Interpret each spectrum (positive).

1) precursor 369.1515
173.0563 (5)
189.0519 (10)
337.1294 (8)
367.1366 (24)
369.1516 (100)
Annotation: Ion formula probably C16H26NaO8+. This ion alone may not settle the call. RT 1.1 min.

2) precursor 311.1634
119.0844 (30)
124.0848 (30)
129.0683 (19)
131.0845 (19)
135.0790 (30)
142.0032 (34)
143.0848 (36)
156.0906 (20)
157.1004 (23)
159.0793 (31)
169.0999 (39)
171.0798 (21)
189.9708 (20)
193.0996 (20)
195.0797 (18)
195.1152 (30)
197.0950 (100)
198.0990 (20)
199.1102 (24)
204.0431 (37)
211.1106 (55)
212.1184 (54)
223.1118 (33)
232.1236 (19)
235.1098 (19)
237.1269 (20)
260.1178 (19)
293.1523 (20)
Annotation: Ion formula probably C20H23O3+. This ion alone may not settle the call. RT 4.2 min.

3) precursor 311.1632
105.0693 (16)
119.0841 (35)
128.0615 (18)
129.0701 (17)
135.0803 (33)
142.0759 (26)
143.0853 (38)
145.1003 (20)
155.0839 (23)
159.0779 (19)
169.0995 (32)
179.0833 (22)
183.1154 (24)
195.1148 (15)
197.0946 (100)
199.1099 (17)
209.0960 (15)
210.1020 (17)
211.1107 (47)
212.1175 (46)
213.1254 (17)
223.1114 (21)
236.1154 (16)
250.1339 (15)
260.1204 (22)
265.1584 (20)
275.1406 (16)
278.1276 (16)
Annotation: Precursor loses 2 H2O to 275.1406, CH2O2 to 265.1584. Fragments with one fitting formula: 145.1003 C11H13+, 143.0853 C11H11+, 129.0701 C10H9+, 105.0693 C8H9+. No formula scored well. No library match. RT 5.1 min.

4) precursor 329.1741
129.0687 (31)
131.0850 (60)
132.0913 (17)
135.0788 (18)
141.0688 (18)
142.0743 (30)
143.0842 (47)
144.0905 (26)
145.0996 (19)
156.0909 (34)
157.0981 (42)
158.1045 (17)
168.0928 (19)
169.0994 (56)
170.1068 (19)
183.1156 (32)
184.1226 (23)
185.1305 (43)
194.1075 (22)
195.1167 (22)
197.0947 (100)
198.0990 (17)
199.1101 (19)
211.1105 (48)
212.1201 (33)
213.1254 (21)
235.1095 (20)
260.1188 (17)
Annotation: Ion formula probably C20H25O4+. The call may need more than this one scan. RT 5.6 min.

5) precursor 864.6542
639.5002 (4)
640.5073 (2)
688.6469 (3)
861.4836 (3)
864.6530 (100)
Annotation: A weak lead: HexCer 42:2;O4, C48H91NO10, [M+Na]+. This ion alone may not settle the call. RT 11.4 min.
Peak assignments: 864.6530 = C48H91NNaO10+ precursor | 688.6469 = C41H86NO6+ | 639.5002 = C34H71O10+

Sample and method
Source given for the study: food metagenome
Instrument: maXis
Study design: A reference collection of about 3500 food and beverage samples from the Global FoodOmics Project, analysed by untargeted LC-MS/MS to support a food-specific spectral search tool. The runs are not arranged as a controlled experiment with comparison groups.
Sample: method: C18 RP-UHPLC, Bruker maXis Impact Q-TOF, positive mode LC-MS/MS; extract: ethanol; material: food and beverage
Project: Global Foodomics dataset 3500
